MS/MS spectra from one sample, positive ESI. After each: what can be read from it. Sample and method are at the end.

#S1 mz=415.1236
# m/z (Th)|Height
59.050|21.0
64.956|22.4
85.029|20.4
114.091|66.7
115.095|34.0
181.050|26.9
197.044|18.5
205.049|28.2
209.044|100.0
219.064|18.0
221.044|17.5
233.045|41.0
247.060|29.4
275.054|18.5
Fragments with one fitting formula: 114.091 C6H12NO+, 85.029 C4H5O2+, 59.050 C3H7O+. Observed at 1.8 min.

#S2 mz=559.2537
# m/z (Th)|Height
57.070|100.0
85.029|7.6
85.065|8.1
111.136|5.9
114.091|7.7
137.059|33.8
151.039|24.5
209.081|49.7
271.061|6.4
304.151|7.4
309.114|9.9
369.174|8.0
Fragments with one fitting formula: 114.091 C6H12NO+, 85.065 C5H9O+, 85.029 C4H5O2+, 57.070 C4H9+. Observed at 3.1 min.

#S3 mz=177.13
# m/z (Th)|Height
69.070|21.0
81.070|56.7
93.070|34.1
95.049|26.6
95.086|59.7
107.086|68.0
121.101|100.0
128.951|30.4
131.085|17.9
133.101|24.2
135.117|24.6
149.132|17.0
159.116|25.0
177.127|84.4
Unknown. Observed at 3.8 min.

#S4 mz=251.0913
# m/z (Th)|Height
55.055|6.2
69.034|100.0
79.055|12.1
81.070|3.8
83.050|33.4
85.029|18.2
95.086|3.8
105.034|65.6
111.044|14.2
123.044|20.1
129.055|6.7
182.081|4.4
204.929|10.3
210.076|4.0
Fragments with one fitting formula: 129.055 C6H9O3+, 123.044 C7H7O2+, 111.044 C6H7O2+, 85.029 C4H5O2+, 83.050 C5H7O+, 79.055 C6H7+, 69.034 C4H5O+. Observed at 4.6 min.

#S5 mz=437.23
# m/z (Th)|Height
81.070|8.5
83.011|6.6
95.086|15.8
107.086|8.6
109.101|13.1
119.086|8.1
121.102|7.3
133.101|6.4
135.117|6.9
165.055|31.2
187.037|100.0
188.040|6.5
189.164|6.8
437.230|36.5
Fragments with one fitting formula: 119.086 C9H11+, 109.101 C8H13+, 107.086 C8H11+, 95.086 C7H11+, 81.070 C6H9+. Observed at 6.8 min.

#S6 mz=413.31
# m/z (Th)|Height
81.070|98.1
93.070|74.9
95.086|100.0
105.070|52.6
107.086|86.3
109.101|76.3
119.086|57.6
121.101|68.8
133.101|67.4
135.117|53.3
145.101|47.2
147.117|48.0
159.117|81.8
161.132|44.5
Fragments with one fitting formula: 159.117 C12H15+, 147.117 C11H15+, 145.101 C11H13+, 119.086 C9H11+, 109.101 C8H13+, 107.086 C8H11+, 105.070 C8H9+, 95.086 C7H11+, 93.070 C7H9+, 81.070 C6H9+. Observed at 6.9 min.

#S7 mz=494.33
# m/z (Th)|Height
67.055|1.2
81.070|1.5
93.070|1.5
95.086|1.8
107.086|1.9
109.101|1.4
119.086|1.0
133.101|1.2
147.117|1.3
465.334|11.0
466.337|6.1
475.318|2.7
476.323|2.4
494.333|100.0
Fragments with one fitting formula: 147.117 C11H15+, 109.101 C8H13+, 107.086 C8H11+, 95.086 C7H11+, 93.070 C7H9+, 81.070 C6H9+, 67.055 C5H7+. Observed at 7.1 min.

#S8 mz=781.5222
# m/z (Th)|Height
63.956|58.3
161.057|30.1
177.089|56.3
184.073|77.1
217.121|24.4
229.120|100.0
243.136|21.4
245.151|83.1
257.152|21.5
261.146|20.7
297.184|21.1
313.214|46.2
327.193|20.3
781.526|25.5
Not annotated. Observed at 7.2 min.

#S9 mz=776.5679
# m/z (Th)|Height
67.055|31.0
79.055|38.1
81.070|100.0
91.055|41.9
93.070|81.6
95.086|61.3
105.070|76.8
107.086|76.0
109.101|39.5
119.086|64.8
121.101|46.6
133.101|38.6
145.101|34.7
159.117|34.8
Fragments with one fitting formula: 159.117 C12H15+, 145.101 C11H13+, 119.086 C9H11+, 109.101 C8H13+, 107.086 C8H11+, 105.070 C8H9+, 95.086 C7H11+, 93.070 C7H9+, 91.055 C7H7+, 81.070 C6H9+, 79.055 C6H7+, 67.055 C5H7+. Commonly read as 91.055 (benzyl or tropylium), though other structures fit. Observed at 7.2 min.

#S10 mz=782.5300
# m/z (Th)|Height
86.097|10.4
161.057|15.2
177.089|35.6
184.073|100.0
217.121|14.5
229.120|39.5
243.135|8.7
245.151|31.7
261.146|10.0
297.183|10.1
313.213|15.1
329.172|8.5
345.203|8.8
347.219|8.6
Fragments with one fitting formula: 86.097 C5H12N+. Observed at 7.2 min.

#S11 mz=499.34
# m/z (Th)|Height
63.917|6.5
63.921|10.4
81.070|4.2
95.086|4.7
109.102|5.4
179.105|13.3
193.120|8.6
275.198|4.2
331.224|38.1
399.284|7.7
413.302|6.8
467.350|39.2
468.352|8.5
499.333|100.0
Fragments with one fitting formula: 109.102 C8H13+, 95.086 C7H11+, 81.070 C6H9+. Observed at 7.5 min.

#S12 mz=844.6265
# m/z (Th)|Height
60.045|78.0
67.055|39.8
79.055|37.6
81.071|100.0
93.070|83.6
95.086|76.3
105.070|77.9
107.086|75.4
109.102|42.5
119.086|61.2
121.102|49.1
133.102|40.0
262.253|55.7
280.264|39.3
Fragments with one fitting formula: 119.086 C9H11+, 109.102 C8H13+, 107.086 C8H11+, 105.070 C8H9+, 95.086 C7H11+, 93.070 C7H9+, 81.071 C6H9+, 79.055 C6H7+. Observed at 7.7 min.

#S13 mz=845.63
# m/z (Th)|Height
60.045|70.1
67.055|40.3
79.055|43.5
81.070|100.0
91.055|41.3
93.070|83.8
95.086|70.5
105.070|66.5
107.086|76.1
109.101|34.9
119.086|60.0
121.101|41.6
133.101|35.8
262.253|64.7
Fragments with one fitting formula: 119.086 C9H11+, 109.101 C8H13+, 107.086 C8H11+, 105.070 C8H9+, 95.086 C7H11+, 93.070 C7H9+, 91.055 C7H7+, 81.070 C6H9+, 79.055 C6H7+, 67.055 C5H7+, 60.045 C2H6NO+. Commonly read as 91.055 (benzyl or tropylium), though other structures fit. Observed at 7.7 min.

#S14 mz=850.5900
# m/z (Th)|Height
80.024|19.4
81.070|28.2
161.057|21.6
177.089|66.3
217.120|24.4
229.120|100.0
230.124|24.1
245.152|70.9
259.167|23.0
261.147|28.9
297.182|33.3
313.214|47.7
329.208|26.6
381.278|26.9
Fragments with one fitting formula: 81.070 C6H9+. Observed at 7.8 min.

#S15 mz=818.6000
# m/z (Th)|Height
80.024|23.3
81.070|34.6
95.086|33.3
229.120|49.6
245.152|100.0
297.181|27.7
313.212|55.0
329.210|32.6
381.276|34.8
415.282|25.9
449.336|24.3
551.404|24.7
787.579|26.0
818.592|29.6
Fragments with one fitting formula: 95.086 C7H11+, 81.070 C6H9+. Observed at 8.4 min.

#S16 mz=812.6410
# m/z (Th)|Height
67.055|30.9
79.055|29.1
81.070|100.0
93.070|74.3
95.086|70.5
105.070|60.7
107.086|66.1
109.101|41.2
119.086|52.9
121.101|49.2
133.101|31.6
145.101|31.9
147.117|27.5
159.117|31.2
Fragments with one fitting formula: 159.117 C12H15+, 147.117 C11H15+, 145.101 C11H13+, 119.086 C9H11+, 109.101 C8H13+, 107.086 C8H11+, 105.070 C8H9+, 95.086 C7H11+, 93.070 C7H9+, 81.070 C6H9+, 79.055 C6H7+, 67.055 C5H7+. Observed at 8.4 min.

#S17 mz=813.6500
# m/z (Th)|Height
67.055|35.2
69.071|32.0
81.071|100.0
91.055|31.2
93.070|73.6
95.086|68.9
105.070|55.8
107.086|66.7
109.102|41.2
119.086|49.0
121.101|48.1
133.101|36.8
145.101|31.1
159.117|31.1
Fragments with one fitting formula: 159.117 C12H15+, 145.101 C11H13+, 119.086 C9H11+, 109.102 C8H13+, 107.086 C8H11+, 105.070 C8H9+, 95.086 C7H11+, 93.070 C7H9+, 91.055 C7H7+, 81.071 C6H9+, 67.055 C5H7+. Commonly read as 91.055 (benzyl or tropylium), though other structures fit. Observed at 8.5 min.

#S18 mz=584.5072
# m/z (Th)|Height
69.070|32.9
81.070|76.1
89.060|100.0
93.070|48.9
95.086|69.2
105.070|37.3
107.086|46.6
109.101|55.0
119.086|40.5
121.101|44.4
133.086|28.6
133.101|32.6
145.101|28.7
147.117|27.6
Fragments with one fitting formula: 147.117 C11H15+, 145.101 C11H13+, 119.086 C9H11+, 109.101 C8H13+, 107.086 C8H11+, 105.070 C8H9+, 95.086 C7H11+, 93.070 C7H9+, 89.060 C4H9O2+, 81.070 C6H9+, 69.070 C5H9+. Commonly read as 89.060 (polyethylene glycol unit), though other structures fit. Observed at 8.9 min.

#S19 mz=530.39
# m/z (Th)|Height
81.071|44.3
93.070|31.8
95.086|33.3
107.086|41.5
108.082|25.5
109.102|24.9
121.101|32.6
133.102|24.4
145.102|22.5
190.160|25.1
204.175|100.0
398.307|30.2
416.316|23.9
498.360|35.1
Fragments with one fitting formula: 145.102 C11H13+, 109.102 C8H13+, 107.086 C8H11+, 95.086 C7H11+, 93.070 C7H9+, 81.071 C6H9+. Observed at 9.0 min.

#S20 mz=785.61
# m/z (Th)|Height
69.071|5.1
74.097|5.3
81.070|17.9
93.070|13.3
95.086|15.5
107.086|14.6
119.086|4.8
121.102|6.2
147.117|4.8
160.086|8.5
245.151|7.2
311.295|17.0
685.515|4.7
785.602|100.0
Fragments with one fitting formula: 147.117 C11H15+, 119.086 C9H11+, 107.086 C8H11+, 95.086 C7H11+, 93.070 C7H9+, 81.070 C6H9+, 74.097 C4H12N+, 69.071 C5H9+. Observed at 9.3 min.

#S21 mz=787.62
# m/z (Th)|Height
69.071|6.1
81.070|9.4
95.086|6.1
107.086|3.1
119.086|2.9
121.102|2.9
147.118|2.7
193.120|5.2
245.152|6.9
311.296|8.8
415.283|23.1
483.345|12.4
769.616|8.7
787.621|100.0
Fragments with one fitting formula: 119.086 C9H11+, 107.086 C8H11+, 95.086 C7H11+, 81.070 C6H9+. Observed at 9.4 min.

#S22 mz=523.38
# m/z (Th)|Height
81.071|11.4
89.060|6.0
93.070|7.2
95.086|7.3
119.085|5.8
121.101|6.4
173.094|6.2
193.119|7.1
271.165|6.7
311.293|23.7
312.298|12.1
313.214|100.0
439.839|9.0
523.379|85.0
Fragments with one fitting formula: 119.085 C9H11+, 95.086 C7H11+, 93.070 C7H9+, 89.060 C4H9O2+, 81.071 C6H9+. Observed at 9.8 min.

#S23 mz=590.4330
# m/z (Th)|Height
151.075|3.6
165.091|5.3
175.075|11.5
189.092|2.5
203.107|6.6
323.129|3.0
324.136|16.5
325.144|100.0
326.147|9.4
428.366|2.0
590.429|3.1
Unknown. Observed at 9.9 min.

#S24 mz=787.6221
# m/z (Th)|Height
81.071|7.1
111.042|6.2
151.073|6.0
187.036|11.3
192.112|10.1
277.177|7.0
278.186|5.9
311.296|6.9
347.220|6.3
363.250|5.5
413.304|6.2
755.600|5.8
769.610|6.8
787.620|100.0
Fragments with one fitting formula: 81.071 C6H9+. Observed at 9.9 min.

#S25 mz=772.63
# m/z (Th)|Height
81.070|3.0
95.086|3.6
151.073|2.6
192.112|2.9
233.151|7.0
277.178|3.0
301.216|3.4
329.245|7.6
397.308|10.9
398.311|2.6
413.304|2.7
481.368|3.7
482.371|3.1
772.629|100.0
Fragments with one fitting formula: 95.086 C7H11+, 81.070 C6H9+. Observed at 10.3 min.

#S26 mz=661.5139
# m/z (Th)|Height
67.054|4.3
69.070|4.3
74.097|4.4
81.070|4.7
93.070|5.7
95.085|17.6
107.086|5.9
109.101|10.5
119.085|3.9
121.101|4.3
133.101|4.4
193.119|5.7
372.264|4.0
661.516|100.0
Fragments with one fitting formula: 119.085 C9H11+, 109.101 C8H13+, 107.086 C8H11+, 95.085 C7H11+, 93.070 C7H9+, 81.070 C6H9+, 74.097 C4H12N+, 69.070 C5H9+, 67.054 C5H7+. Observed at 10.4 min.

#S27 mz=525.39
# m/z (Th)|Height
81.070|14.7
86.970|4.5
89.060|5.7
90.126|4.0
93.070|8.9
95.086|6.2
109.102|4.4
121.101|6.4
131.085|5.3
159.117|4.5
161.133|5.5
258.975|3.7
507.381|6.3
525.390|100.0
Fragments with one fitting formula: 161.133 C12H17+, 159.117 C12H15+, 131.085 C10H11+, 109.102 C8H13+, 95.086 C7H11+, 93.070 C7H9+, 89.060 C4H9O2+, 81.070 C6H9+. Commonly read as 89.060 (polyethylene glycol unit), though other structures fit. Observed at 10.4 min.

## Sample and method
Source: Euphorbiaceae
Mass spectrometer: Q-Exactive Plus
Preparation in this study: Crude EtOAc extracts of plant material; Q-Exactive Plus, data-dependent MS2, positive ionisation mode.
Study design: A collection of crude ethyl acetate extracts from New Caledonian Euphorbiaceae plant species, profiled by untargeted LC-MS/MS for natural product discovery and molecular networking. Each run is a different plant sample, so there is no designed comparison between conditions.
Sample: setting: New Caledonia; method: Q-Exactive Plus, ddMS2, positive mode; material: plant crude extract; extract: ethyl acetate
Data set: New Caledonian Euphorbiaceae part1
Repository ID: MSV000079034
